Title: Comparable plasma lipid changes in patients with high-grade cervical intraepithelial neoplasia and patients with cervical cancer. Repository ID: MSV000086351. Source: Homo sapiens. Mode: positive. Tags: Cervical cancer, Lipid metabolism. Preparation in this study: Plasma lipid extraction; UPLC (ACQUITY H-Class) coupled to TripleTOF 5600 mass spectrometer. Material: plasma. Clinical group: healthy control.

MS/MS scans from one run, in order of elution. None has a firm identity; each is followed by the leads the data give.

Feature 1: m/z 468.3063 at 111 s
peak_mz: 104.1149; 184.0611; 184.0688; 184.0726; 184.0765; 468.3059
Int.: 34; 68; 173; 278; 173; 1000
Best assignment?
Tentative composition C22H47NO7P+.
Peaks: 184.0611: C8H10NO4+; 184.0726: C5H15NO4P+; 184.0765: C12H10NO+; 468.3059: precursor

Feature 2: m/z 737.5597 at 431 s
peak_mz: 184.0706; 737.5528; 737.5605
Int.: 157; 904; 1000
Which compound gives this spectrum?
Tentative composition C42H78N2O6P+.

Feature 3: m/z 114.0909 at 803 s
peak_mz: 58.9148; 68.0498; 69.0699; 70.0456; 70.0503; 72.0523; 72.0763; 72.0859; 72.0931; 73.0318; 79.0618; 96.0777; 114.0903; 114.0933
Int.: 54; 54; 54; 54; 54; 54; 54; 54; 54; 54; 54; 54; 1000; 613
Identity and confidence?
Likely formula C6H11NO ([M+H]+, ion C6H12NO+).

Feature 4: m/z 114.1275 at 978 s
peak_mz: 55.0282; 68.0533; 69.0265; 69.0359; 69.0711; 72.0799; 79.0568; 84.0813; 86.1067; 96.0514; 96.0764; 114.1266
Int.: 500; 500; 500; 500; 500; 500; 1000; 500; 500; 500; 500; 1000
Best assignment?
Tentative composition C7H16N+.
